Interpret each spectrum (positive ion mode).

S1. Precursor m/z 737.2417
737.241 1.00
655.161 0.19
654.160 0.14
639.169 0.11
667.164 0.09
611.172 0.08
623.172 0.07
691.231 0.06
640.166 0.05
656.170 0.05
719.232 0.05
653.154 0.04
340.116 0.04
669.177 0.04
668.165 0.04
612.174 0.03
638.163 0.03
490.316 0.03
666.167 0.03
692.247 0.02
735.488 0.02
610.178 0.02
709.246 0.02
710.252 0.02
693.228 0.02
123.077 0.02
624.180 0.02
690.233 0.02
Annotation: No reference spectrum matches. Formula candidates: C33H41N2O17+ (90% of fragment height). Top candidate: [M+H]+ of C33H40N2O17. Under C33H41N2O17+: fragment formulas: 719.232 C33H39N2O16+, 709.246 C32H41N2O16+, 691.231 C32H39N2O15+, 667.164 C28H31N2O17+, 666.167 C29H32NO17+, 654.160 C28H32NO17+, 640.166 C31H30NO14+, 340.116 C19H18NO5+, 123.077 C3H11N2O3+. Precursor loses H2O to 719.232, CO to 709.246, CH2O2 to 691.231, C5H8 to 669.177. RT = 6.0 min

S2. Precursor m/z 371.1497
371.149 1.00 = C21H23O6+ precursor
327.086 0.72 = C18H15O6+ (C3H8 lost)
343.117 0.34 = C19H19O6+ (C2H4 lost)
287.054 0.16 = C15H11O6+ (C6H12 lost)
342.110 0.16
328.090 0.14
297.113 0.10 = C18H17O4+ (C3H6O2 lost)
341.102 0.10 = C19H17O6+ (C2H6 lost)
343.083 0.08
301.071 0.07 = C16H13O6+ (C5H10 lost)
344.122 0.06
313.070 0.05 = C17H13O6+ (C4H10 lost)
315.088 0.05 = C17H15O6+ (C4H8 lost)
275.054 0.05 = C14H11O6+ (C7H12 lost)
165.053 0.04 = C9H9O3+
325.107 0.04 = C19H17O5+ (C2H6O lost)
Annotation: C21H23O6+; most likely C21H22O6 as [M+H]+. No structure assigned. RT = 5.2 min.
Ranked candidates for C21H22O6 [M+H]+: CCC1=C(O)c2c(oc(-c3ccc(O)c(O)c3)cc2=O)C(CC)(CC)C1=O: 0.43; not listed: 0.57

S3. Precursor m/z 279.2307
95.085 1.00 = C7H11+
81.069 0.82 = C6H9+
79.054 0.30 = C6H7+
109.101 0.26 = C8H13+
67.053 0.25 = C5H7+
173.131 0.14
93.068 0.14
107.084 0.14 = C8H11+
135.116 0.13 = C10H15+
131.084 0.12
91.053 0.12 = C7H7+
149.132 0.12 = C11H17+
96.087 0.10
121.101 0.09 = C9H13+
123.078 0.09
133.099 0.09
119.084 0.09 = C9H11+
137.131 0.09
145.101 0.08 = C11H13+
82.073 0.06
149.096 0.06 = C10H13O+
123.114 0.06
159.114 0.05
105.043 0.05
163.111 0.04 = C11H15O+
163.149 0.04 = C12H19+
279.231 0.04 = C18H31O2+ precursor
Annotation: Probably FA 18:3, C18H30O2, as [M+H]+. RT = 5.7 min

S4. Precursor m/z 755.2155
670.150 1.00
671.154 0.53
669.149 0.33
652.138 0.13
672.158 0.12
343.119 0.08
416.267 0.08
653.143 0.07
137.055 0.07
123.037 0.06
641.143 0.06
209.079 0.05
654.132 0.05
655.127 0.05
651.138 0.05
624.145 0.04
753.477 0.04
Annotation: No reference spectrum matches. Formula candidates: C32H39N2O19+ (93% of fragment height). RT = 5.5 min

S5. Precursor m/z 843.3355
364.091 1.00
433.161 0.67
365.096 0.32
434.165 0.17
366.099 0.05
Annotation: Tentative composition C48H52NaO12+. RT = 5.7 min

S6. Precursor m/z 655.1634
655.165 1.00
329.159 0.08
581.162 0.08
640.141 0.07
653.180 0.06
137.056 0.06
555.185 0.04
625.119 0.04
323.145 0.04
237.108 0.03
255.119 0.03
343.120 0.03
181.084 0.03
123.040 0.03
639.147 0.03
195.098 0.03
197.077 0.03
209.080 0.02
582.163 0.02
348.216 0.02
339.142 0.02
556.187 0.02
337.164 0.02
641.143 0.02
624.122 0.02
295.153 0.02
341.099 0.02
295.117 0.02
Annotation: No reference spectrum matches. No confident formula. Precursor loses CH5N to 624.122, C2H2O3 to 581.162. RT = 5.3 min

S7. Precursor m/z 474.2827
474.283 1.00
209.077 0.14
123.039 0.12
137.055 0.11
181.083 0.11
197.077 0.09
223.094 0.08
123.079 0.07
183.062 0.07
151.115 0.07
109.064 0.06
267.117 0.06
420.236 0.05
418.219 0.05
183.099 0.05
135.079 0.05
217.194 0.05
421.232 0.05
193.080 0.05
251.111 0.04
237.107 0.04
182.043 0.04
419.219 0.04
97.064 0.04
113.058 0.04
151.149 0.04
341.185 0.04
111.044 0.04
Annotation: Tentative composition C27H40NO6+. This scan alone may not settle the call. RT = 5.9 min

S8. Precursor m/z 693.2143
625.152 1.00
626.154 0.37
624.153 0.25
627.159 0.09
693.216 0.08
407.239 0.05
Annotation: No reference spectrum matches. Formula candidates: C31H37N2O16+ (93% of fragment height). Precursor loses C5H8 to 625.152. RT = 5.9 min

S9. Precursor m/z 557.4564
557.456 1.00 = C36H61O4+ precursor
119.084 0.13 = C9H11+
521.434 0.11 = C36H57O2+ (2 H2O lost)
123.040 0.10
161.132 0.10 = C12H17+
175.147 0.09 = C13H19+
539.445 0.09 = C36H59O3+ (H2O lost)
95.085 0.09 = C7H11+
279.232 0.09 = C18H31O2+
133.100 0.08 = C10H13+
187.146 0.08 = C14H19+
522.438 0.08
147.115 0.07 = C11H15+
131.085 0.07 = C10H11+
145.101 0.07 = C11H13+
173.133 0.06 = C13H17+
81.070 0.06 = C6H9+
231.209 0.06 = C17H27+
121.100 0.06 = C9H13+
303.230 0.06 = C20H31O2+
387.326 0.06 = C26H43O2+
317.246 0.06 = C21H33O2+
281.068 0.05
209.078 0.05
123.078 0.05
331.264 0.05 = C22H35O2+
197.133 0.05 = C15H17+
189.162 0.05 = C14H21+
Annotation: A weak lead: FA 18:3, C18H30O2, [2M+H]+. Another ion of the same compound would help confirm this. RT = 5.8 min

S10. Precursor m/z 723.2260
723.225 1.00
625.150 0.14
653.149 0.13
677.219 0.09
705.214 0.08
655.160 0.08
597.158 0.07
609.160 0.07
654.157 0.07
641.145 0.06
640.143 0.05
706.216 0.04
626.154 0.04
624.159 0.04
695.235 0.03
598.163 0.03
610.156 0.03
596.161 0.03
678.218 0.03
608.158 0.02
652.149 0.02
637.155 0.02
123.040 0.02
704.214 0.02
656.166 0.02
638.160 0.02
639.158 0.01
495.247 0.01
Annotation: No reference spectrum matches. Formula candidates: C32H39N2O17+ (96% of fragment height). Precursor loses H2O to 705.214, CH2O2 to 677.219, C5H8 to 655.160. RT = 5.6 min

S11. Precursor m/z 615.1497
275.054 1.00 = C14H11O6+
597.138 0.26 = C33H25O11+ (H2O lost)
341.101 0.19 = C19H17O6+
276.058 0.14
123.041 0.12
598.143 0.11
569.145 0.09 = C32H25O10+ (CH2O2 lost)
137.054 0.08
277.058 0.07
313.106 0.07 = C18H17O5+
181.081 0.07
237.109 0.06
273.038 0.05 = C14H9O6+
551.130 0.05 = C32H23O9+ (CH2O2 + H2O lost)
197.078 0.05
209.077 0.05
319.217 0.04
327.126 0.04
253.104 0.04
529.077 0.04 = C28H17O11+ (C5H10O lost)
Annotation: Tentative composition C33H27O12+. This scan alone may not settle the call. RT = 5.1 min

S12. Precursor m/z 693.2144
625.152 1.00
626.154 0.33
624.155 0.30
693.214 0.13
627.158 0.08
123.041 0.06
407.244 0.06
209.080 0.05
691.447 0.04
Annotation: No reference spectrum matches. Formula candidates: C31H37N2O16+ (87% of fragment height). Precursor loses C5H8 to 625.152. RT = 6.0 min

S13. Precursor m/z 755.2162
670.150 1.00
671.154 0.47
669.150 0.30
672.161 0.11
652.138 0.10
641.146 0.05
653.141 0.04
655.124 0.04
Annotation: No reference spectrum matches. Formula candidates: C32H39N2O19+ (100% of fragment height). RT = 5.5 min

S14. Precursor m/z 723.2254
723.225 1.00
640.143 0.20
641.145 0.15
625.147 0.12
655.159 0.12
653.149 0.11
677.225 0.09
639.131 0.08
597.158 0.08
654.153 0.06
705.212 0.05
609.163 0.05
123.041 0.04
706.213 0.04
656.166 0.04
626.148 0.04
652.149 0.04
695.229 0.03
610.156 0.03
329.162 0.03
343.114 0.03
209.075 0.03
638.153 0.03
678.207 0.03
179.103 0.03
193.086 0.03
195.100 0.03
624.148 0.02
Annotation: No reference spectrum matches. No confident formula. Precursor loses H2O to 705.212, CO to 695.229, C5H8 to 655.159. RT = 5.6 min

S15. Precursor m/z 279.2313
95.084 1.00 = C7H11+
81.069 0.85 = C6H9+
109.099 0.31
93.069 0.28 = C7H9+
67.054 0.27 = C5H7+
107.085 0.20 = C8H11+
131.083 0.20
149.132 0.18 = C11H17+
79.053 0.17 = C6H7+
121.100 0.17 = C9H13+
96.089 0.15
119.085 0.13 = C9H11+
173.130 0.12
123.115 0.12
145.101 0.12 = C11H13+
117.069 0.11 = C9H9+
105.068 0.10
123.079 0.10 = C8H11O+
159.117 0.10
135.078 0.08
91.052 0.08
147.117 0.08 = C11H15+
82.072 0.08
163.112 0.07 = C11H15O+
151.145 0.07
238.110 0.07
135.115 0.07 = C10H15+
137.127 0.07
Annotation: Probably FA 18:3, C18H30O2, as [M+H]+. RT = 5.8 min

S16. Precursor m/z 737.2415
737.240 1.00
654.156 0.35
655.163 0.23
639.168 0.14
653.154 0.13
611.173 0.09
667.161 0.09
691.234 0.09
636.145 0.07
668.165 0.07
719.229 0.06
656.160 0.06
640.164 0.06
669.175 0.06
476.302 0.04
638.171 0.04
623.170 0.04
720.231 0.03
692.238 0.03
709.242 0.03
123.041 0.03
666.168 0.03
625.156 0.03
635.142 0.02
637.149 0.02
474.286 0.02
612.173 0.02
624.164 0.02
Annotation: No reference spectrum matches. Formula candidates: C33H41N2O17+ (100% of fragment height). Precursor loses H2O to 719.229, CH2O2 to 691.234, C5H8 to 669.175. RT = 5.9 min

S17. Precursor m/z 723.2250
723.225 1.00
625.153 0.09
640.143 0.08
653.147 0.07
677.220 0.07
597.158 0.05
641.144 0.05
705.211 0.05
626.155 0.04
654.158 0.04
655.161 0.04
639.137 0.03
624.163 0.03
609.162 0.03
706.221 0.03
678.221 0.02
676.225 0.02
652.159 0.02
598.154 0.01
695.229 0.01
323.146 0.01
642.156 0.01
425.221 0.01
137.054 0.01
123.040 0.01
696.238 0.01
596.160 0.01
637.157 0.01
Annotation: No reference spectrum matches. Formula candidates: C32H39N2O17+ (100% of fragment height). Precursor loses H2O to 705.211, CO to 695.229, CH2O2 to 677.220, C5H8 to 655.161. RT = 5.7 min

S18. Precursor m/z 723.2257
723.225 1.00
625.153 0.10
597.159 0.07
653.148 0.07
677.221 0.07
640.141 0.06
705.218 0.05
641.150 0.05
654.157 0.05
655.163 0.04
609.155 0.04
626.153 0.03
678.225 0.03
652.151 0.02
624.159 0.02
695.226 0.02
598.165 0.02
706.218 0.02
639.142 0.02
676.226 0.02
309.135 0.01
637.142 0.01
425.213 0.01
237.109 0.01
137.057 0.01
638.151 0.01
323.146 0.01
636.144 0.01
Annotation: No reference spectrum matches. Formula candidates: C32H39N2O17+ (100% of fragment height). Precursor loses H2O to 705.218, CO to 695.226, CH2O2 to 677.221, C5H8 to 655.163. RT = 5.7 min

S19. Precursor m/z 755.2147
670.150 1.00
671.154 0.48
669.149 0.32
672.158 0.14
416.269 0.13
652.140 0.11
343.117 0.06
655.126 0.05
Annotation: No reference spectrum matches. Formula candidates: C32H39N2O19+ (97% of fragment height). RT = 5.7 min

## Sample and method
Listed for the study as a whole: Acremonium antarcticum, Acremonium blochii, Acremonium furcatum, Acremonium persicinum
Mass spectrometer: impact HD
Preparation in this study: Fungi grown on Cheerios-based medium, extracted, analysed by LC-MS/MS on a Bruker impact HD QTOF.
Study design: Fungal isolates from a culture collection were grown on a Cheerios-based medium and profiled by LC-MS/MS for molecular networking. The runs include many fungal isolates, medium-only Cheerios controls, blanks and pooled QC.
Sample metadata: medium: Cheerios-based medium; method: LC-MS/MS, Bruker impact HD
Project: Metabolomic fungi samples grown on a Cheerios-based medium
Keywords: Metabolomic, fungi, Microbes, Cheerios
